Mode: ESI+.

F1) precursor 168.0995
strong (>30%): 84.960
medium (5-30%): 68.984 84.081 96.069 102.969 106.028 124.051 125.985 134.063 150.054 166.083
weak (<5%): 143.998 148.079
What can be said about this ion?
The ion is C7H15NNaO2+. This ion alone may not settle the call. Much of the strong signal is not assigned to this ion. Retention 0.2 min.

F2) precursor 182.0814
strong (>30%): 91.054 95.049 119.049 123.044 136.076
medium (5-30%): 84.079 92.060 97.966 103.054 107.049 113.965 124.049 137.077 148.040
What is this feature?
Precursor loses CH2O2 to 136.076, C2H5NO2 to 107.049. [M+H]+ of C9H11NO3, probably Tyrosine, NC(Cc1ccc(O)cc1)C(=O)O. This scan alone may not settle the call. Retention 0.4 min.
Candidates for C9H11NO3 [M+H]+, with the chance of each: 84% Tyrosine, NC(Cc1ccc(O)cc1)C(=O)O | 16% none of these

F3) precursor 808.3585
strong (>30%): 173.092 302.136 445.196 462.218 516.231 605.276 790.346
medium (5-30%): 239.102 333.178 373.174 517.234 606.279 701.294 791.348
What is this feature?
Fragment formulas: 790.346 C32H52N7O16+, 239.102 C11H15N2O4+, 173.092 C7H13N2O3+. [M+H]+ of C32H53N7O17; a weak lead is CC(=O)NC1C(O)OC(CO)C(O)C1OC(C)C(=O)NC(C)C(=O)NC(CCC(=O)NC(CCCC(N)C(=O)O)C(=O)NC(C)C(=O)NC(C)C(=O)O)C(=O)O or something close to it. Retention 0.4 min.
Candidates for C32H53N7O17 [M+H]+, with the chance of each: 63% CC(=O)NC1C(O)OC(CO)C(O)C1OC(C)C(=O)NC(C)C(=O)NC(CCC(=O)NC(CCCC(N)C(=O)O)C(=O)NC(C)C(=O)NC(C)C(=O)O)C(=O)O | 37% none of these

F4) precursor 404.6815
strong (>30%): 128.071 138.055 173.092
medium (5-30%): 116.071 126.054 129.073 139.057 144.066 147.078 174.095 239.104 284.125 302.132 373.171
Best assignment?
By mass alone: 173.092 C7H13N2O3+, 138.055 C7H8NO2+, 128.071 C6H10NO2+. No confident formula. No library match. Retention 0.5 min.

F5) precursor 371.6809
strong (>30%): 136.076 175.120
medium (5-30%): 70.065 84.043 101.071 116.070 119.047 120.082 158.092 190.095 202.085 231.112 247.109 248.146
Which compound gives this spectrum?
By mass alone: 158.092 C6H12N3O2+, 136.076 C8H10NO+, 70.065 C4H8N+. No confident formula. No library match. Retention 2.5 min.

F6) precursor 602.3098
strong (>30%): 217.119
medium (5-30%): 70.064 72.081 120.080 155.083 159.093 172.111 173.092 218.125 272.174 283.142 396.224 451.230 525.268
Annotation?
Best ion formula, uncertain: C28H48N3O9S+. The call may need more than this one scan. Retention 3.0 min.

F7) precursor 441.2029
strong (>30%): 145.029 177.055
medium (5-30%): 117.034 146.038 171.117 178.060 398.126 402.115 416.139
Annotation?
[M+H]+ of C24H28N2O6, probably Diferuloyl putrescine, COc1cc(C=CC(=O)NCCCCNC(=O)C=Cc2ccc(O)c(OC)c2)ccc1O. Retention 4.1 min.
Candidates for C24H28N2O6 [M+H]+, with the chance of each: 82% Diferuloyl putrescine, COc1cc(C=CC(=O)NCCCCNC(=O)C=Cc2ccc(O)c(OC)c2)ccc1O | 18% none of these

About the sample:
Sample origin: Acinonyx jubatus
Acquired on: maXis
Sample: extract: 50% methanol; material: feces; treatment: diet transition phase 1; method: C18 UHPLC, maXis Q-TOF, positive mode
Data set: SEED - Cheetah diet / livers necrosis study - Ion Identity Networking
